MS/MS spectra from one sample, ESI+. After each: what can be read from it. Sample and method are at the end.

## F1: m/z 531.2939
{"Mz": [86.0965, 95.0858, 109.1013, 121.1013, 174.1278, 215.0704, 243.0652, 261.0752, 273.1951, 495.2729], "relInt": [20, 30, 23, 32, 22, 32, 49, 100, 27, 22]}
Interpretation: Mass differences fit 2 H2O to 495.2729. Low-mass fragments fit 174.1278 C12H16N+, 121.1013 C9H13+, 109.1013 C8H13+, 95.0858 C7H11+, 86.0965 C5H12N+. Often a marker: 86.0965 (leucine or isoleucine immonium); isomers are possible. Observed at 4.7 min.

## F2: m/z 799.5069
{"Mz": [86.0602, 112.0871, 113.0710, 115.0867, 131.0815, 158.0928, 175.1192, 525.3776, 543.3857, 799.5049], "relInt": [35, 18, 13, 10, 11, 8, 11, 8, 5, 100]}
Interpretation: Ion C36H67N10O10+, likely [M+H]+ of C36H66N10O10; structure open. Confidence 0.84. Observed at 4.6 min.
Chance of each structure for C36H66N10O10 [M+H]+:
- CCCCCCCCCCCCC(=O)NC(CCCN(O)C=O)C(=O)NC(CCCNC(=N)N)C(=O)N(O)CCCC1NC(=O)C(CCCN(O)C=O)NC1=O (in silico): 0.07
- CC(C)CCCCCCCCCC(=O)NC(CCCN(O)C=O)C(=O)NC(CCCNC(=N)N)C(=O)N(O)CCCC1NC(=O)C(CCCN(O)C=O)NC1=O (in silico): 0.05
- CCC(C)CCCCCCCCC(=O)NC(CCCN(O)C=O)C(=O)NC(CCCNC(=N)N)C(=O)N(O)CCCC1NC(=O)C(CCCN(O)C=O)NC1=O (in silico): 0.03
- none of these: 0.85
Fragment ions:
- 799.5049 C36H67N10O10+ precursor
- 175.1192 C6H15N4O2+
- 158.0928 C6H12N3O2+
- 131.0815 C5H11N2O2+
- 115.0867 C5H11N2O+
- 113.0710 C5H9N2O+
- 112.0871 C5H10N3+
- 86.0602 C4H8NO+

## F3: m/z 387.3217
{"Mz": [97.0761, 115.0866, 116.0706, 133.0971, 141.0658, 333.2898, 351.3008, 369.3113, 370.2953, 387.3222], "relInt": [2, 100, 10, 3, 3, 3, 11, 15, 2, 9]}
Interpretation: Tentatively 3-hydroxyhexadecanoyl ornithine, CCCCCCCCCCCCCC(O)CC(=O)NC(CCCN)C(=O)O or a related isomer (C21H42N2O4, [M+H]+). Likely class: Carboxylic acids and derivatives. Confidence 0.62. Observed at 4.8 min.
Chance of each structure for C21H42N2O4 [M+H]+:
- 3-hydroxyhexadecanoyl ornithine, CCCCCCCCCCCCCC(O)CC(=O)NC(CCCN)C(=O)O: 0.62
- none of these: 0.38
Fragment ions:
- 387.3222 C21H43N2O4+ precursor
- 369.3113 C21H41N2O3+
- 351.3008 C21H39N2O2+
- 116.0706 C5H10NO2+
- 115.0866 C5H11N2O+

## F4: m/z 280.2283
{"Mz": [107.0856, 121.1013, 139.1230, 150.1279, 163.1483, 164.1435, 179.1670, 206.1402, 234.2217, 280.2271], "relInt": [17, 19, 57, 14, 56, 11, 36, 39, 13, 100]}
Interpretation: Ion formula C17H30NO2+; adduct and structure open. Confidence 1.00. Observed at 4.6 min.
Fragment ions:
- 280.2271 C17H30NO2+ precursor
- 234.2217 C16H28N+
- 164.1435 C11H18N+
- 163.1483 C12H19+
- 150.1279 C10H16N+
- 121.1013 C9H13+
- 107.0856 C8H11+

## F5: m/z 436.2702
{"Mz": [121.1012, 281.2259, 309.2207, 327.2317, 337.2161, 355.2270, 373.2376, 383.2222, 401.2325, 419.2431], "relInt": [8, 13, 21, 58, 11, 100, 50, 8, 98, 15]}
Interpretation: Tentatively CC(C)C1=CC23CCC4C(C)(C(=O)O)CCCC4(C)C2CC1C(C(=O)O)C3C(=O)O or a related isomer (C24H34O6, [M+NH4]+). Confidence 0.51. Observed at 4.7 min.
Chance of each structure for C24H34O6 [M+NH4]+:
- CC(C)C1=CC23CCC4C(C)(C(=O)O)CCCC4(C)C2CC1C(C(=O)O)C3C(=O)O: 0.36
- CC(C)C1=CC23CCC4C(C)(C(=O)O)CCCC4(C)C2CC1C(OC=O)C3C(=O)O: 0.06
- CC(C)C12C=C3C(CC4C(C)(C(=O)O)CCCC4(C)C3CC1)C(C(=O)O)C2C(=O)O: 0.04
- none of these: 0.54
Fragment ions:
- 419.2431 C24H35O6+
- 401.2325 C24H33O5+
- 383.2222 C24H31O4+
- 373.2376 C23H33O4+
- 355.2270 C23H31O3+
- 337.2161 C23H29O2+
- 327.2317 C22H31O2+
- 309.2207 C22H29O+
- 281.2259 C21H29+
- 121.1012 C9H13+

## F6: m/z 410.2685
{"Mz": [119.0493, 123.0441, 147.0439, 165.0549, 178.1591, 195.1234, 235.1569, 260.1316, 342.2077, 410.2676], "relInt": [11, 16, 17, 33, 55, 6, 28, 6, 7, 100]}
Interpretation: Mass differences fit C5H8 to 342.2077. Candidate ion formulas, none certain: C26H36NO3+, score 0.65. If right, neutral C26H35NO3, [M+H]+. Assuming C26H36NO3+: main product ions: 342.2077 C21H28NO3+, 178.1591 C12H20N+, 165.0549 C9H9O3+, 147.0439 C9H7O2+, 123.0441 C7H7O2+, 119.0493 C8H7O+. Observed at 4.6 min.

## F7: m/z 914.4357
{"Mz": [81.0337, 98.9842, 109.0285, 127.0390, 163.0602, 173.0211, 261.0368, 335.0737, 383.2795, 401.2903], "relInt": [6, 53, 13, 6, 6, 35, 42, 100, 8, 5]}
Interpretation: Best ion formula, uncertain: C37H73NO22P+. Confidence 0.58. Observed at 4.8 min.
Chance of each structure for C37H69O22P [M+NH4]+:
- LPIM2(16:0/0:0), CCCCCCCCCCCCCCCC(=O)OCC(O)COP(=O)(O)OC1C(OC2OC(CO)C(O)C(O)C2O)C(O)C(O)C(O)C1OC1OC(CO)C(O)C(O)C1O: 0.19
- none of these: 0.81
Fragment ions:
- 401.2903 C22H41O6+
- 383.2795 C22H39O5+
- 335.0737 C9H20O11P+
- 261.0368 C6H14O9P+
- 173.0211 C3H10O6P+
- 163.0602 C6H11O5+
- 127.0390 C6H7O3+
- 109.0285 C6H5O2+
- 98.9842 H4O4P+
- 81.0337 C5H5O+

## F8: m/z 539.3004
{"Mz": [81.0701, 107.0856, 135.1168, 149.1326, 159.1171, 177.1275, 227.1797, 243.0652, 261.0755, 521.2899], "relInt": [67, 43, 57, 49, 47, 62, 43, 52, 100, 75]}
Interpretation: Best ion formula, uncertain: C32H43O7+. Confidence 0.84. Observed at 4.9 min.
Fragment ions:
- 521.2899 C32H41O6+
- 261.0755 C14H13O5+
- 243.0652 C14H11O4+
- 227.1797 C17H23+
- 177.1275 C12H17O+
- 159.1171 C12H15+
- 149.1326 C11H17+
- 135.1168 C10H15+
- 107.0856 C8H11+
- 81.0701 C6H9+

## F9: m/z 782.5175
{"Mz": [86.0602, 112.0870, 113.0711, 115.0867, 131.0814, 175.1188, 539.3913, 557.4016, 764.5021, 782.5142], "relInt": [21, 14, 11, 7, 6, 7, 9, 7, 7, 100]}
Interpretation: Low-mass fragments fit 131.0814 C5H11N2O2+, 115.0867 C5H11N2O+, 113.0711 C5H9N2O+, 86.0602 C4H8NO+. Observed at 4.7 min.

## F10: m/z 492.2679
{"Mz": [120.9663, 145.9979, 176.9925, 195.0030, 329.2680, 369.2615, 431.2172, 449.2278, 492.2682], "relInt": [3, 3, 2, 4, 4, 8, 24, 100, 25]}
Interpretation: A weak lead: LPE 16:0;O, C21H44NO8P, [M+Na]+. Confidence 0.50. Observed at 4.9 min.
Fragment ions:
- 492.2682 C21H44NNaO8P+ precursor
- 449.2278 C19H39NaO8P+
- 431.2172 C19H37NaO7P+
- 369.2615 C19H38NaO5+
- 195.0030 C3H9NaO6P+

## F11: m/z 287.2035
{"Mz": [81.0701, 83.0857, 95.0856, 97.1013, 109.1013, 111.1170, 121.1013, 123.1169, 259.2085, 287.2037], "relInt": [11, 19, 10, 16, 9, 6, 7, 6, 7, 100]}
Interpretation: Mass differences fit CO to 259.2085. Candidate ion formulas, none certain: C16H31O2S+, score 0.88. Assuming C16H31O2S+: fragment formulas: 259.2085 C15H31OS+, 123.1169 C9H15+, 121.1013 C9H13+, 111.1170 C8H15+, 109.1013 C8H13+, 97.1013 C7H13+, 95.0856 C7H11+, 83.0857 C6H11+, 81.0701 C6H9+. Observed at 4.7 min.

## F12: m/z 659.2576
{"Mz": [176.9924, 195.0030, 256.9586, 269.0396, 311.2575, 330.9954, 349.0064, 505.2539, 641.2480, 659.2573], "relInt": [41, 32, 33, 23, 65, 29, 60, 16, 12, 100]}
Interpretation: Mass differences fit H2O to 641.2480. Observed at 4.7 min.

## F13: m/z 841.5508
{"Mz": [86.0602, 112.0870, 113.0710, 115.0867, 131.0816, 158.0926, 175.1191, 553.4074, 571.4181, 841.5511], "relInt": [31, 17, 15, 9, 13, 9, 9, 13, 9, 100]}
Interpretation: Ion C39H73N10O10+, likely [M+H]+ of C39H72N10O10; structure open. Confidence 0.86. Observed at 4.8 min.
Chance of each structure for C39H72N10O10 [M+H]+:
- CCCCCCCCCCCCCCCC(=O)NC(CCCN(O)C=O)C(=O)NC(CCCNC(=N)N)C(=O)N(O)CCCC1NC(=O)C(CCCN(O)C=O)NC1=O (in silico): 0.08
- CC(C)CCCCCCCCCCCCC(=O)NC(CCCN(O)C=O)C(=O)NC(CCCNC(=N)N)C(=O)N(O)CCCC1NC(=O)C(CCCN(O)C=O)NC1=O (in silico): 0.03
- none of these: 0.89
Fragment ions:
- 841.5511 C39H73N10O10+ precursor
- 175.1191 C6H15N4O2+
- 158.0926 C6H12N3O2+
- 131.0816 C5H11N2O2+
- 115.0867 C5H11N2O+
- 113.0710 C5H9N2O+
- 112.0870 C5H10N3+
- 86.0602 C4H8NO+

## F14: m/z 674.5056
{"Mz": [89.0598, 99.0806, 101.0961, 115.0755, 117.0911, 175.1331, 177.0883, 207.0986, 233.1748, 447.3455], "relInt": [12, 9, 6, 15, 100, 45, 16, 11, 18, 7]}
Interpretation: Tentatively PPG (11), CC(O)COC(C)COC(C)COC(C)COC(C)COC(C)COC(C)COC(C)COC(C)COC(C)COC(C)CO (C33H68O12, [M+NH4]+). Confidence 0.69. Observed at 4.8 min.
Chance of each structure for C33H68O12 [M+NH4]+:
- PPG (11), CC(O)COC(C)COC(C)COC(C)COC(C)COC(C)COC(C)COC(C)COC(C)COC(C)COC(C)CO: 0.69
- none of these: 0.31
Fragment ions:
- 233.1748 C12H25O4+
- 175.1331 C9H19O3+
- 117.0911 C6H13O2+
- 115.0755 C6H11O2+
- 101.0961 C6H13O+
- 99.0806 C6H11O+
- 89.0598 C4H9O2+

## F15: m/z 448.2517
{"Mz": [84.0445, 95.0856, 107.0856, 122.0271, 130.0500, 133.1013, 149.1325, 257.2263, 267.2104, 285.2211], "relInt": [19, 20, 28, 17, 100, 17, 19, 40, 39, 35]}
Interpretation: Best ion formula, uncertain: C25H38NO4S+. Confidence 0.73. Observed at 4.7 min.
Fragment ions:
- 285.2211 C20H29O+
- 267.2104 C20H27+
- 257.2263 C19H29+
- 149.1325 C11H17+
- 133.1013 C10H13+
- 130.0500 C5H8NO3+
- 122.0271 C3H8NO2S+
- 107.0856 C8H11+
- 95.0856 C7H11+
- 84.0445 C4H6NO+

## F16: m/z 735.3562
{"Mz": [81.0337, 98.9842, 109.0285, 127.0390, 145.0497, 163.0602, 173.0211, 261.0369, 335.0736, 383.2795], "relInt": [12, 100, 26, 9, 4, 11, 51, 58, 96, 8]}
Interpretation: Best ion formula, uncertain: C31H60O17P+. Likely class: Glycerophospholipids. Confidence 0.81. Observed at 4.8 min.
Fragment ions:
- 383.2795 C22H39O5+
- 335.0736 C9H20O11P+
- 261.0369 C6H14O9P+
- 173.0211 C3H10O6P+
- 163.0602 C6H11O5+
- 145.0497 C6H9O4+
- 127.0390 C6H7O3+
- 109.0285 C6H5O2+
- 98.9842 H4O4P+
- 81.0337 C5H5O+

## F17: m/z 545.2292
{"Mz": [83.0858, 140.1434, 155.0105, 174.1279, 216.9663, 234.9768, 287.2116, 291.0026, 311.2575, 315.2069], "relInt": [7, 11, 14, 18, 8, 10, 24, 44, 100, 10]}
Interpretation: Low-mass fragments fit 174.1279 C12H16N+, 140.1434 C9H18N+, 83.0858 C6H11+. Observed at 4.9 min.

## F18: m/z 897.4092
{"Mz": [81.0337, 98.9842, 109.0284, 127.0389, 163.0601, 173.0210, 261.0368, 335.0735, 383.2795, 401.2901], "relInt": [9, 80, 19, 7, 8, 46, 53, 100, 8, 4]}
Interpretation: Best ion formula, uncertain: C37H70O22P+. Confidence 0.61. Observed at 4.8 min.
Chance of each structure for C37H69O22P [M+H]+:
- LPIM2(16:0/0:0), CCCCCCCCCCCCCCCC(=O)OCC(O)COP(=O)(O)OC1C(OC2OC(CO)C(O)C(O)C2O)C(O)C(O)C(O)C1OC1OC(CO)C(O)C(O)C1O: 0.37
- none of these: 0.63
Fragment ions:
- 383.2795 C22H39O5+
- 335.0735 C9H20O11P+
- 261.0368 C6H14O9P+
- 173.0210 C3H10O6P+
- 163.0601 C6H11O5+
- 127.0389 C6H7O3+
- 109.0284 C6H5O2+
- 98.9842 H4O4P+
- 81.0337 C5H5O+

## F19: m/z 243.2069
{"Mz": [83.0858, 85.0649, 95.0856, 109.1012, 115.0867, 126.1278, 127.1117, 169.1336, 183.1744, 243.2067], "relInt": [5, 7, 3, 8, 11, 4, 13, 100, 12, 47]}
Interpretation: Best ion formula, uncertain: C13H27N2O2+. Confidence 0.64. Observed at 4.7 min.
Fragment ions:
- 243.2067 C13H27N2O2+ precursor
- 183.1744 C12H23O+
- 169.1336 C9H17N2O+
- 127.1117 C8H15O+
- 115.0867 C5H11N2O+
- 109.1012 C8H13+
- 85.0649 C5H9O+
- 83.0858 C6H11+

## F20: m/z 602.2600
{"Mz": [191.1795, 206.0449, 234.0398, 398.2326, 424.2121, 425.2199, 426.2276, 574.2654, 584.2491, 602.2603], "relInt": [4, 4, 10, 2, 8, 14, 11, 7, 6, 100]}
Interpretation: Ion C31H40NO11+, likely [M+H]+ of C31H39NO11; structure open. Confidence 0.73. Observed at 4.8 min.
Fragment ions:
- 602.2603 C31H40NO11+ precursor
- 584.2491 C31H38NO10+
- 574.2654 C30H40NO10+
- 426.2276 C25H32NO5+
- 424.2121 C25H30NO5+
- 398.2326 C24H32NO4+
- 234.0398 C11H8NO5+
- 206.0449 C10H8NO4+
- 191.1795 C14H23+

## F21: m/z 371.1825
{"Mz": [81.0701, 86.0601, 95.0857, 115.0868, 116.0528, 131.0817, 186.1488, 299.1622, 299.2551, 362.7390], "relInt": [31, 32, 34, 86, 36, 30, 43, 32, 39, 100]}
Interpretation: Low-mass fragments fit 131.0817 C5H11N2O2+, 115.0868 C5H11N2O+, 95.0857 C7H11+, 86.0601 C4H8NO+, 81.0701 C6H9+. Observed at 4.7 min.

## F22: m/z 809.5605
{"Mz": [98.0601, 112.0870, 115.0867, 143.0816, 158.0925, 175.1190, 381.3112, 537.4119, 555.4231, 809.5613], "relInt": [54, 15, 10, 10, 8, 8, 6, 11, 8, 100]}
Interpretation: Low-mass fragments fit 143.0816 C6H11N2O2+, 115.0867 C5H11N2O+. Observed at 4.8 min.

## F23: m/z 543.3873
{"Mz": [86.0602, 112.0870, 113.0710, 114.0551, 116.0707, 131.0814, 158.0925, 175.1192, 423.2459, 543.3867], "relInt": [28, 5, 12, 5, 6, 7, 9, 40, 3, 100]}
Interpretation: Best ion formula, uncertain: C28H56NaO8+. Another ion of the same compound would help confirm this. Observed at 4.6 min.

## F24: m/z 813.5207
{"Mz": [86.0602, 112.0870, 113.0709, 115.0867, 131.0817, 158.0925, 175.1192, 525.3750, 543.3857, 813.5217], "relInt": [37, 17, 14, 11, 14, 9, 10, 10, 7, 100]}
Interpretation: Best ion formula, uncertain: C37H69N10O10+. Confidence 0.51. Observed at 4.8 min.
Fragment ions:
- 813.5217 C37H69N10O10+ precursor
- 175.1192 C6H15N4O2+
- 158.0925 C6H12N3O2+
- 131.0817 C5H11N2O2+
- 115.0867 C5H11N2O+
- 113.0709 C5H9N2O+
- 112.0870 C5H10N3+
- 86.0602 C4H8NO+

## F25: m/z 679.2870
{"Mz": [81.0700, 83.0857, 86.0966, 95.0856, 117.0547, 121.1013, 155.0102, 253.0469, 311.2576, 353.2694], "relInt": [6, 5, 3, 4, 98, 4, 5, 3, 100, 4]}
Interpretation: Low-mass fragments fit 117.0547 C5H9O3+, 81.0700 C6H9+. Candidate ion formulas, none certain: C36H43N2O11+, score 0.08. Observed at 4.8 min.

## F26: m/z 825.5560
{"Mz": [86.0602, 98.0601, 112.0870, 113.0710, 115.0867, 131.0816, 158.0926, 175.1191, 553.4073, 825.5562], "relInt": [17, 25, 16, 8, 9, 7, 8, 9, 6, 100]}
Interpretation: Ion C39H73N10O9+, likely [M+H]+ of C39H72N10O9; structure open. Confidence 0.77. Observed at 4.8 min.
Fragment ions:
- 825.5562 C39H73N10O9+ precursor
- 175.1191 C6H15N4O2+
- 158.0926 C6H12N3O2+
- 131.0816 C5H11N2O2+
- 115.0867 C5H11N2O+
- 113.0710 C5H9N2O+
- 112.0870 C5H10N3+
- 98.0601 C5H8NO+
- 86.0602 C4H8NO+

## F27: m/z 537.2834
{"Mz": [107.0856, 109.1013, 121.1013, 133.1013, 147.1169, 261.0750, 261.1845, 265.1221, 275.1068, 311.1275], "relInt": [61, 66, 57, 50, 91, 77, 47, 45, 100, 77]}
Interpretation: Low-mass fragments fit 147.1169 C11H15+, 133.1013 C10H13+, 121.1013 C9H13+, 109.1013 C8H13+, 107.0856 C8H11+. Observed at 4.7 min.

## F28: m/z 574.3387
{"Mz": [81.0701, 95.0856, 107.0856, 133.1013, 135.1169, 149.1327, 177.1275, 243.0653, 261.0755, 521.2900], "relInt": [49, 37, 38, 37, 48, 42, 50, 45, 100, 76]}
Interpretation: Candidate ion formulas, none certain: C32H48NO8+, score 0.50. Assuming C32H48NO8+: fragments: 521.2900 C32H41O6+, 261.0755 C14H13O5+, 243.0653 C14H11O4+, 177.1275 C12H17O+, 149.1327 C11H17+, 135.1169 C10H15+, 133.1013 C10H13+, 107.0856 C8H11+, 95.0856 C7H11+, 81.0701 C6H9+. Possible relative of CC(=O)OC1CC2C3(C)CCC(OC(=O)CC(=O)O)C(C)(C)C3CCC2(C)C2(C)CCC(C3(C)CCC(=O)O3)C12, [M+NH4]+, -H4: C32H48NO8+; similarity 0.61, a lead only. Observed at 4.9 min.

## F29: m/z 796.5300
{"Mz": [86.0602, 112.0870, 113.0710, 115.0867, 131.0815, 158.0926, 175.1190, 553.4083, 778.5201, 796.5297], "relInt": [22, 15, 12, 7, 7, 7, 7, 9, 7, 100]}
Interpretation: Mass differences fit H2O to 778.5201. Low-mass fragments fit 131.0815 C5H11N2O2+, 115.0867 C5H11N2O+, 113.0710 C5H9N2O+, 86.0602 C4H8NO+. Observed at 4.9 min.

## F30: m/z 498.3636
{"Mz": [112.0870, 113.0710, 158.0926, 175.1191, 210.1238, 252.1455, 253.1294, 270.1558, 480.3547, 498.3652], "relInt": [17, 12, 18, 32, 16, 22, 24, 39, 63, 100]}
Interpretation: Best ion formula, uncertain: C25H48N5O5+. Confidence 0.60. Observed at 4.7 min.
Fragment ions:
- 498.3652 C25H48N5O5+ precursor
- 480.3547 C25H46N5O4+
- 270.1558 C11H20N5O3+
- 253.1294 C11H17N4O3+
- 252.1455 C11H18N5O2+
- 210.1238 C10H16N3O2+
- 175.1191 C6H15N4O2+
- 158.0926 C6H12N3O2+
- 113.0710 C5H9N2O+
- 112.0870 C5H10N3+

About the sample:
Organism or sample type: Amycolatopsis
Mass spectrometer: Q-Exactive
Preparation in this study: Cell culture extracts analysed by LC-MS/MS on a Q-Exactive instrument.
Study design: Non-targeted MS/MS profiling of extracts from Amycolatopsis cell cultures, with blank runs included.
Sample: material: cell culture extract; method: Q-Exactive LC-MS/MS
Title: Amycolatopsis Extracts
Accession: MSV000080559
